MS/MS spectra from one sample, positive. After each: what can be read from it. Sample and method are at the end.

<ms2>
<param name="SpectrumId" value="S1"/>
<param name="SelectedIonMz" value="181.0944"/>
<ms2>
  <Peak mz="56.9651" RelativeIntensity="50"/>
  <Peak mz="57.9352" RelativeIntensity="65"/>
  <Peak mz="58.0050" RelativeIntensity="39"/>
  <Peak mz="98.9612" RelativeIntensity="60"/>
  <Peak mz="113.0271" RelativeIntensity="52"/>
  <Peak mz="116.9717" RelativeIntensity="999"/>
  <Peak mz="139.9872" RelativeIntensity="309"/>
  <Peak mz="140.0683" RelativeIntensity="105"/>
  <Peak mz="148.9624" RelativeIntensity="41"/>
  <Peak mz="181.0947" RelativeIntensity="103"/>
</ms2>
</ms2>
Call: Ion formula probably C7H14N2NaO2+. Some main peaks are unassigned, so the spectrum may be mixed. RT 437 s.

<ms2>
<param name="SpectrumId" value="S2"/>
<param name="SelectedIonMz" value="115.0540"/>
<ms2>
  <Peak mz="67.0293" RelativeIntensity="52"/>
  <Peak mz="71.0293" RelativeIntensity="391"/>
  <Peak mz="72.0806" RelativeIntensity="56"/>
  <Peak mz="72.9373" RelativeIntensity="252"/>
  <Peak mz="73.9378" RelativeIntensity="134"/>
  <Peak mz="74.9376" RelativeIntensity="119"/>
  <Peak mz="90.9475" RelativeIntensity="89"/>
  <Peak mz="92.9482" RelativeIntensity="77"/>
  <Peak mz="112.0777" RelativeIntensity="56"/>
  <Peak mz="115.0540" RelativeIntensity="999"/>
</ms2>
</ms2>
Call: No confident match or formula. RT 442 s.

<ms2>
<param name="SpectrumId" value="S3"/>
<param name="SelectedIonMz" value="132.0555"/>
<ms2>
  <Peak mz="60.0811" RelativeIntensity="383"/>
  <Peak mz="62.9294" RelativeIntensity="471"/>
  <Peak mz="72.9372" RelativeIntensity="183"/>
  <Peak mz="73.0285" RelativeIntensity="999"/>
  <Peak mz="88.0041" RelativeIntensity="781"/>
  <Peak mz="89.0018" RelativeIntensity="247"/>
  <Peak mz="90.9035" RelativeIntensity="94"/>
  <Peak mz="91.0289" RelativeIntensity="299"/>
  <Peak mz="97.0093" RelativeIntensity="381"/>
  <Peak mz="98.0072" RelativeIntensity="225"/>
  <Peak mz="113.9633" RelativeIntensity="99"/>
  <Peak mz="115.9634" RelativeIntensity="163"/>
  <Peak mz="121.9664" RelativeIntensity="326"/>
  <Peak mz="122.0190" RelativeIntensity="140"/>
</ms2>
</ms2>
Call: By mass alone: 91.0289 C5H3N2+. RT 426 s.

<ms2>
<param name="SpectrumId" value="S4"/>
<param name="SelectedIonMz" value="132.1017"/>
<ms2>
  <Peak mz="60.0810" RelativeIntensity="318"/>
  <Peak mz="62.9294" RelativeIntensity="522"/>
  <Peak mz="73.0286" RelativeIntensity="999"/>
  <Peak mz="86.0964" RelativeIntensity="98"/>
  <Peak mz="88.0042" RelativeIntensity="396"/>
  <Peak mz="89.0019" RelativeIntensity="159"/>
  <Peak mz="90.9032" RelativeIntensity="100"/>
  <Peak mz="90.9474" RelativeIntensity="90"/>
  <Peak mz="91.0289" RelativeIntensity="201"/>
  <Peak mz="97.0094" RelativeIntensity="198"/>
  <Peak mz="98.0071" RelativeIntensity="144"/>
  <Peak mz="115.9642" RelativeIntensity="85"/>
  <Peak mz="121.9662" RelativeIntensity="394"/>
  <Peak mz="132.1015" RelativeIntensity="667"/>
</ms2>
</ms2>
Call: Likely formula C6H14NO2 ([M]+, ion C6H14NO2+). Some main peaks are unassigned, so the spectrum may be mixed. RT 436 s.

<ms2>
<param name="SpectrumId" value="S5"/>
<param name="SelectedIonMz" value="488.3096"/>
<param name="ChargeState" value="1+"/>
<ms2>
  <Peak mz="86.0601" RelativeIntensity="82" ion="C4H8NO+"/>
  <Peak mz="118.8396" RelativeIntensity="66"/>
  <Peak mz="120.9664" RelativeIntensity="70"/>
  <Peak mz="145.1007" RelativeIntensity="101" ion="C11H13+"/>
  <Peak mz="176.9923" RelativeIntensity="287" ion="C3H7NaO5P+"/>
  <Peak mz="246.7668" RelativeIntensity="63"/>
  <Peak mz="427.2610" RelativeIntensity="77"/>
  <Peak mz="445.2678" RelativeIntensity="999" ion="C21H43NaO6P+ (loss of C2H5N)"/>
  <Peak mz="488.3099" RelativeIntensity="131" ion="precursor"/>
</ms2>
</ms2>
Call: Likely the lipid LPE O-18:1 (C23H48NO6P, [M+Na]+). Confidence 0.70. RT 423 s.

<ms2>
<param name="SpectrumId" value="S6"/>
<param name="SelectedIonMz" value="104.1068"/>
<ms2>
  <Peak mz="58.0655" RelativeIntensity="47" ion="C3H8N+ (loss of C2H6O)"/>
  <Peak mz="60.0811" RelativeIntensity="181" ion="C3H10N+ (loss of C2H4O)"/>
  <Peak mz="60.9579" RelativeIntensity="11"/>
  <Peak mz="62.9294" RelativeIntensity="140"/>
  <Peak mz="81.0143" RelativeIntensity="6"/>
  <Peak mz="90.0189" RelativeIntensity="5"/>
  <Peak mz="97.0073" RelativeIntensity="41"/>
  <Peak mz="104.1068" RelativeIntensity="999" ion="precursor"/>
</ms2>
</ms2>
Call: Likely Choline, C[N+](C)(C)CCO or a close isomer (C5H14NO, [M]+). Likely class: Organonitrogen compounds. Confidence 0.71. RT 407 s.
Possible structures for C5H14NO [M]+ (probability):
- 44% Choline, C[N+](C)(C)CCO
- 56% none of these

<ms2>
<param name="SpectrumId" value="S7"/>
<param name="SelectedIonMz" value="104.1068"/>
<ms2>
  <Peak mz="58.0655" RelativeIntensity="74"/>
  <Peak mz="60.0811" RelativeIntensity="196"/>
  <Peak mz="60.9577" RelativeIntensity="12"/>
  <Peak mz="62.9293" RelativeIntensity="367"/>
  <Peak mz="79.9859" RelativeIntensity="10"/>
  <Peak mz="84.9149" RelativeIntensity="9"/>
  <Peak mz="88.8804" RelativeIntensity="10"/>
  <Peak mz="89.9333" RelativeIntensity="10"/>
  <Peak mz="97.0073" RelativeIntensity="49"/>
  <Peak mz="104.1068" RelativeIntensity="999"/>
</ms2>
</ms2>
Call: Composition C5H14NO+; not identified further. This scan alone may not settle the call. RT 431 s.

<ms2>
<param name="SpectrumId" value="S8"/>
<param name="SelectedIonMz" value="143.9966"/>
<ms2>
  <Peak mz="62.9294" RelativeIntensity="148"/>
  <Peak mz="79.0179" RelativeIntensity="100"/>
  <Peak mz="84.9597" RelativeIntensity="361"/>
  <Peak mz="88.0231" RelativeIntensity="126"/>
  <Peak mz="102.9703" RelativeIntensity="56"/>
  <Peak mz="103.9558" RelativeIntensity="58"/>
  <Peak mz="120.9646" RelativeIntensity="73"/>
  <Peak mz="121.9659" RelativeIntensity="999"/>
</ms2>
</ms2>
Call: Reads as inorganic or metal-containing ion. This scan alone may not settle the call. Confidence 0.78. RT 411 s.

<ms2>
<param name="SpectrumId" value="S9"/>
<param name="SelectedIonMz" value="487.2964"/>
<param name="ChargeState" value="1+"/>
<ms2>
  <Peak mz="57.0703" RelativeIntensity="344" ion="C4H9+"/>
  <Peak mz="263.0462" RelativeIntensity="389" ion="C13H12O4P+"/>
  <Peak mz="319.1088" RelativeIntensity="532" ion="C17H20O4P+"/>
  <Peak mz="375.1714" RelativeIntensity="999" ion="C21H28O4P+"/>
  <Peak mz="431.2344" RelativeIntensity="170" ion="C25H36O4P+ (loss of C4H8)"/>
</ms2>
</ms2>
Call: Tentatively CC(C)(C)c1cc2c(c(C(C)(C)C)c1)OP(=O)(O)Oc1c(cc(C(C)(C)C)cc1C(C)(C)C)C2 (C29H43O4P, [M+H]+). Likely class: Organic phosphoric acids and derivatives. Confidence 0.54. RT 441 s.
Possible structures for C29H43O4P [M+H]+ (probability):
- 54% CC(C)(C)c1cc2c(c(C(C)(C)C)c1)OP(=O)(O)Oc1c(cc(C(C)(C)C)cc1C(C)(C)C)C2
- 4% CC(C)(C)c1ccc2c(C(C)(C)C)c1Cc1c(C(C)(C)C)ccc(c1C(C)(C)C)OP(=O)(O)O2
- 4% COP1(=O)Oc2c(cc(C(C)(C)C)cc2C(C)(C)C)-c2cc(C(C)(C)C)cc(C(C)(C)C)c2O1
- 4% CC(C)(C)c1cc2c(c(C(C)(C)C)c1)Cc1c(cc(C(C)(C)C)cc1C(C)(C)C)OP(=O)(O)O2
- 34% none of these

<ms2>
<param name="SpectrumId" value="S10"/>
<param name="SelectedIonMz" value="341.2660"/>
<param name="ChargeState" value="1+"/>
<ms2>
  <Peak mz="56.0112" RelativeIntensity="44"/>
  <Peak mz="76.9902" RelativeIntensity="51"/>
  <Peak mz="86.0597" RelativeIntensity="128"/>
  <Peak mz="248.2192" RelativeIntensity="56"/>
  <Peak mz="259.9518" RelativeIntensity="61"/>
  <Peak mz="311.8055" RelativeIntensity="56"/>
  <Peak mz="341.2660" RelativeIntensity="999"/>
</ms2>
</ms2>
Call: Composition C18H38NaO4+; not identified further. Another ion of the same compound would help confirm this. RT 431 s.

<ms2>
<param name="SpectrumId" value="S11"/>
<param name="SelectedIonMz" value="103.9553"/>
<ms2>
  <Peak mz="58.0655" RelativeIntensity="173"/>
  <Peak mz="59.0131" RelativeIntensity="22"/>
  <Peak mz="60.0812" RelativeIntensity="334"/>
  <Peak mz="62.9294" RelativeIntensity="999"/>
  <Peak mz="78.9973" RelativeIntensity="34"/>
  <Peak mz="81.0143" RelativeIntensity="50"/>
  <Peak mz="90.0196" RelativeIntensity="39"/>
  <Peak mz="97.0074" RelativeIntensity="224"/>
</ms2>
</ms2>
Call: Not annotated. RT 424 s.

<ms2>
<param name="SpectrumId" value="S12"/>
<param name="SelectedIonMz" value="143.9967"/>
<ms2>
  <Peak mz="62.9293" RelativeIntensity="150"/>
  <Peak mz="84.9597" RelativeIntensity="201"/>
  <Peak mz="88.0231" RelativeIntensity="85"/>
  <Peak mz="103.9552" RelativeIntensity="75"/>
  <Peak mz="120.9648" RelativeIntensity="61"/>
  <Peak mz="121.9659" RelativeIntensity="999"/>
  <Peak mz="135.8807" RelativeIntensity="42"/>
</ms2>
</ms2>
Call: Reads as inorganic or metal-containing ion. Confidence 0.80. RT 435 s.

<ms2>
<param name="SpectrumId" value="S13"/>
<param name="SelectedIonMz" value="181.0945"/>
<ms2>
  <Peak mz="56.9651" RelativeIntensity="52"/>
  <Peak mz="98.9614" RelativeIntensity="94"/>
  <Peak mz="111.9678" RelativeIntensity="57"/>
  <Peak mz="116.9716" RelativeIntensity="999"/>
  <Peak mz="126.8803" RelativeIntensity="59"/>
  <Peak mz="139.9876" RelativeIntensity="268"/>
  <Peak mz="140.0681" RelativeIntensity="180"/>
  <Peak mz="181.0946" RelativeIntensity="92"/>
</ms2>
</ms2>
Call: Ion formula probably C7H14N2NaO2+. Some main peaks are unassigned, so the spectrum may be mixed. RT 414 s.

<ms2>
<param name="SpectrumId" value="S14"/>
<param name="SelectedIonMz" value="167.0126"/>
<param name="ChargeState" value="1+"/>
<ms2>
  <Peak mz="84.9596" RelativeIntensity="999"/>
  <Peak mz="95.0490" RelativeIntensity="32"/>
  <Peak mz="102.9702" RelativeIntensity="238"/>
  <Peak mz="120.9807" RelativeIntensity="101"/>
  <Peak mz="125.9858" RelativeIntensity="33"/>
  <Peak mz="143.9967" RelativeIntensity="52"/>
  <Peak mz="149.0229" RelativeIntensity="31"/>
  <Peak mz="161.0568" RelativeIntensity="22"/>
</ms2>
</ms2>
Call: Reads as inorganic or metal-containing ion. Confidence 0.80. RT 429 s.

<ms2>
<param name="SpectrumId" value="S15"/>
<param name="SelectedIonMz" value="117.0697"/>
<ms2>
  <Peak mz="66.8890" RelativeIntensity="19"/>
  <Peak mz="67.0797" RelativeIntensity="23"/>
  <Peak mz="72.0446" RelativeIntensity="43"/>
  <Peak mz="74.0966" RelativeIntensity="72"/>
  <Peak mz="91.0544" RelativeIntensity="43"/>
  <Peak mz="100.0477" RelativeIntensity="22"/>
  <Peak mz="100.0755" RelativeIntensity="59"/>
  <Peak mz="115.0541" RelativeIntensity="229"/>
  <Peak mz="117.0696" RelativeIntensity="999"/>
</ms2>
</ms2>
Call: Composition C9H9+; not identified further. RT 443 s.

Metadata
Source given for the study: environmental samples
Instrument: Q Exactive
Study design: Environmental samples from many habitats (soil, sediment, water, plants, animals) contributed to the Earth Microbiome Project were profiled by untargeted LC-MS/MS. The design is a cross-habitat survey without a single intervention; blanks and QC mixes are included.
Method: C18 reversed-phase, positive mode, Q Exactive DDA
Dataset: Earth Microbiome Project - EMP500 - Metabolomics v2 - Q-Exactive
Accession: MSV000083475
